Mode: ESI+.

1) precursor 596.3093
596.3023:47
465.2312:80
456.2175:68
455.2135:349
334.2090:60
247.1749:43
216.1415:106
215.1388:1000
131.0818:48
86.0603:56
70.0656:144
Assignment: Low-mass fragments fit 86.0603 C4H8NO+, 70.0656 C4H8N+. tR 2.7 min.

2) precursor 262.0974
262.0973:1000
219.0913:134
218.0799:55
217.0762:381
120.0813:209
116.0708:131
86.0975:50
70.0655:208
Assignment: C16H12N3O+; most likely C16H11N3O as [M+H]+. No structure assigned. tR 3.6 min.

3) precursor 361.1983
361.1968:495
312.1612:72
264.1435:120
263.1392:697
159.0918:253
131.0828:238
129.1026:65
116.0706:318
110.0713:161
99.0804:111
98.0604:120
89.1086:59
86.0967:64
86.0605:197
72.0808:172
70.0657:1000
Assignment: Ranked ion formulas (unconfirmed): C16H29N2O7+ (86% of fragment height). Low-mass fragments fit 159.0918 C10H11N2+, 116.0706 C5H10NO2+, 110.0713 C5H8N3+, 86.0967 C5H12N+, 86.0605 C4H8NO+, 72.0808 C4H10N+, 70.0657 C4H8N+. Possible markers: 159.0918 (tryptophan immonium), 110.0713 (histidine immonium), 70.0657 (proline immonium). tR 4.4 min.

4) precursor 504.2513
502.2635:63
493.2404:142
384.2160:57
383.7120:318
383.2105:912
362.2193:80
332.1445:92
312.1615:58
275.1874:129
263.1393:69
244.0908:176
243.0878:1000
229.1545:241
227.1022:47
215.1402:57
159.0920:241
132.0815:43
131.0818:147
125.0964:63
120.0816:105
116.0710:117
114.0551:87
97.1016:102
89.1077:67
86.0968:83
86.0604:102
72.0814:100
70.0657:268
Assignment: Low-mass fragments fit 159.0920 C10H11N2+, 131.0818 C5H11N2O2+, 120.0816 C8H10N+, 116.0710 C5H10NO2+, 114.0551 C5H8NO2+, 97.1016 C7H13+, 89.1077 C4H13N2+, 86.0968 C5H12N+, 86.0604 C4H8NO+, 72.0814 C4H10N+, 70.0657 C4H8N+. Possible markers: 159.0920 (tryptophan immonium), 70.0657 (proline immonium). tR 4.8 min.

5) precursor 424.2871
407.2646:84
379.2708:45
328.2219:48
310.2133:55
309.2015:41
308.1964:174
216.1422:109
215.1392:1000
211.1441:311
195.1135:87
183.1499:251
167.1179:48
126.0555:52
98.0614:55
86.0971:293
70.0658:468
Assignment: Low-mass fragments fit 126.0555 C6H8NO2+, 86.0971 C5H12N+, 70.0658 C4H8N+. Possible markers: 86.0971 (leucine or isoleucine immonium), 70.0658 (proline immonium). tR 6.5 min.

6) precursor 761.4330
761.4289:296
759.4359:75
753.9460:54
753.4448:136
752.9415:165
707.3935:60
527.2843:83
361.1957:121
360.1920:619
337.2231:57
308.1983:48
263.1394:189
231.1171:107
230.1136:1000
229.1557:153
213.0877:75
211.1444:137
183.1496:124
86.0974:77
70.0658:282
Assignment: Low-mass fragments fit 86.0974 C5H12N+, 70.0658 C4H8N+. Possible markers: 70.0658 (proline immonium). tR 6.7 min.

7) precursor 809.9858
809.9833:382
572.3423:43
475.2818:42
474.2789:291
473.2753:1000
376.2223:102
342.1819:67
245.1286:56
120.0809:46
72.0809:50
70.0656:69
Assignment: Low-mass fragments fit 72.0809 C4H10N+, 70.0656 C4H8N+. tR 7.3 min.

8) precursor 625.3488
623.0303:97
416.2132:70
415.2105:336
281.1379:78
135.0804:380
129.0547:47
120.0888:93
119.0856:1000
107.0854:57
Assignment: Low-mass fragments fit 119.0856 C9H11+, 107.0854 C8H11+. tR 9.7 min.

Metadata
Organism: Burkholderia
Mass spectrometer: impact
Time: 48 h
Medium: LB
Extract: solid-phase extraction
Project: Burkholderia trimethoprim LB
